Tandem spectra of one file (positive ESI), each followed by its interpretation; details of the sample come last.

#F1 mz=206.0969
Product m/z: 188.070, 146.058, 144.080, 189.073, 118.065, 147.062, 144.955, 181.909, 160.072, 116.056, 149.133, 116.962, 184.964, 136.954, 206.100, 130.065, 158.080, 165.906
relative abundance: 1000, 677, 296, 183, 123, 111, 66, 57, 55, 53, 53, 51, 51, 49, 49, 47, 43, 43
No formula scored well. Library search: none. Observed at 1.5 min.

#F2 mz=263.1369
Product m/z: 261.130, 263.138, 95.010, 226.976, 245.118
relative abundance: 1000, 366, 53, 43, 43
Ion formula probably C12H20N2NaO3+. This ion alone may not settle the call. Observed at 1.8 min.

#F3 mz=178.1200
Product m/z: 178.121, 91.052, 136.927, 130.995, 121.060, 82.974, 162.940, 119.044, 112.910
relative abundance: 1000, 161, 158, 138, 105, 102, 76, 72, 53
Ion formula probably C9H17NNaO+. This scan alone may not settle the call. Observed at 1.9 min.

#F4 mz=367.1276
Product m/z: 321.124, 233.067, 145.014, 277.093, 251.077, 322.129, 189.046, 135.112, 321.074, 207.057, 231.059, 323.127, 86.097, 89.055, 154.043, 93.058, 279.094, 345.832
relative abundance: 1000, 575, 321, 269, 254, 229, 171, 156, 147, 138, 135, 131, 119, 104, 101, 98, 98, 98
label: C19H17N2O3+ (CH2O2 lost), C12H11NO4+•, -, C14H15NO5+•, C12H13NO5+•, -, -, -, C19H13O5+ (CH6N2 lost), -, -, -, -, -, -, -, -, -
Ion C20H19N2O5+, likely [M+H]+ of C20H18N2O5; structure open. This scan alone may not settle the call. (p = 0.74). Observed at 2.1 min.

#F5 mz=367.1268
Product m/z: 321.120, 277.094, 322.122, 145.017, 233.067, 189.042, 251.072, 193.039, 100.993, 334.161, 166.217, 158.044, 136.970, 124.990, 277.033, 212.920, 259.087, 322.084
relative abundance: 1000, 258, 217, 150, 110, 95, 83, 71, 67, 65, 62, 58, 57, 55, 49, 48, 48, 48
Ion formula probably C20H19N2O5+. This scan alone may not settle the call. Observed at 2.2 min.

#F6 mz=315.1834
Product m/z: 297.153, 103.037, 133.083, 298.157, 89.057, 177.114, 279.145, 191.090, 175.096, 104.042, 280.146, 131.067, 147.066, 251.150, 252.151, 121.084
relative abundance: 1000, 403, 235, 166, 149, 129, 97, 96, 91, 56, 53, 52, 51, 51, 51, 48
Reads as magnesium adduct ion (MgC15H31O3S+). (p = 0.50). Observed at 2.2 min.

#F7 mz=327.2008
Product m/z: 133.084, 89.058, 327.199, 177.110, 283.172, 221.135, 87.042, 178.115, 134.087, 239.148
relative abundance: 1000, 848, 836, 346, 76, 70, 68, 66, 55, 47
The ion is C14H31O8+. This scan alone may not settle the call. Some main peaks are unassigned, so the spectrum may be mixed. Observed at 2.3 min.

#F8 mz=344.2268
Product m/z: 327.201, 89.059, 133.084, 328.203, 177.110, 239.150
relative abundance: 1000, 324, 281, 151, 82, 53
label: C14H31O8+ (NH3 lost), C4H9O2+, -, -, -, C10H23O6+ (C4H11NO2 lost)
Likely heptaethylene glycol, OCCOCCOCCOCCOCCOCCOCCO (C14H30O8, [M+NH4]+). Class: Organooxygen compounds. This scan alone may not settle the call. (p = 0.89). Observed at 2.3 min.
Structure candidates for C14H30O8 [M+NH4]+, most likely first: heptaethylene glycol, OCCOCCOCCOCCOCCOCCOCCO 89%; other 11%

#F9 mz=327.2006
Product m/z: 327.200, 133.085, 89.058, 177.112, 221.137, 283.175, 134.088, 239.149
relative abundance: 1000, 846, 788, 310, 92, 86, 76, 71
Ion formula probably C14H31O8+. This scan alone may not settle the call. Observed at 2.3 min.

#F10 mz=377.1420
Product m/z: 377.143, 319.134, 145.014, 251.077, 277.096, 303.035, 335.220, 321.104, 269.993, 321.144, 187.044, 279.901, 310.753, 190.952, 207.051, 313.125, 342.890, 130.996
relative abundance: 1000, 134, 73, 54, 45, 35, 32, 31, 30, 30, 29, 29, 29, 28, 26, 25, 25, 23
Ion formula probably C14H26NaO10+. This scan alone may not settle the call. Observed at 2.4 min.

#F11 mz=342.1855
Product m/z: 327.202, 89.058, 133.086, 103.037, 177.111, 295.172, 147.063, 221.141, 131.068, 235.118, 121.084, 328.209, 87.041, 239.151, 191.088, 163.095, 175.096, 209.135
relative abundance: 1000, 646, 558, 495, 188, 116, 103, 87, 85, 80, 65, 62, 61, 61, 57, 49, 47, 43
Reads as magnesium adduct ion (MgC18H28N3S+). (p = 0.64). Observed at 2.4 min.

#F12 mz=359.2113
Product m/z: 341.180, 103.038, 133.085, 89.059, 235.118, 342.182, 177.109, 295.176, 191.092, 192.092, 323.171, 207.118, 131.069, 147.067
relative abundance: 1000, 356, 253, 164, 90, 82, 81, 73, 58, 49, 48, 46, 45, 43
Reads as magnesium adduct ion (MgC17H35O4S+). (p = 0.81). Observed at 2.4 min.

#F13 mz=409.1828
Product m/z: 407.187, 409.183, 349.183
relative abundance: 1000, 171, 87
Ion formula probably C16H34KO9+. This ion alone may not settle the call. Some main peaks are unassigned, so the spectrum may be mixed. Observed at 2.5 min.

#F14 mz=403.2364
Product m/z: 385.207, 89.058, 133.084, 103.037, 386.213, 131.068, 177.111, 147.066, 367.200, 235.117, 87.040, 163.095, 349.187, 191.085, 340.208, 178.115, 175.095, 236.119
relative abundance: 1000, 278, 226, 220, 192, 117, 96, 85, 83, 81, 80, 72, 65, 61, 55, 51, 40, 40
Reads as magnesium adduct ion (MgC14H36N4O6Na+). (p = 0.73). Observed at 2.5 min.

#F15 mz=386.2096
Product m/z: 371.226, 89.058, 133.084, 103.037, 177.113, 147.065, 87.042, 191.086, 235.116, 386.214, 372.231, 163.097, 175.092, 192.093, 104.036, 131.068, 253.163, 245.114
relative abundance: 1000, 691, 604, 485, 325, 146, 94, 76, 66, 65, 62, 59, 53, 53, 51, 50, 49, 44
Reads as magnesium adduct ion (MgC13H34N2O9+). (p = 0.74). Observed at 2.5 min.

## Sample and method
Organism: Homo sapiens
Mass spectrometer: maXis
Study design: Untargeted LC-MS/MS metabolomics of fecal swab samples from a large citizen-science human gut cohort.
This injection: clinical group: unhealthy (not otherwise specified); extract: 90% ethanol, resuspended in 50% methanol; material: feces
Project: AmericanGut3K dataset
Keywords: Fecal
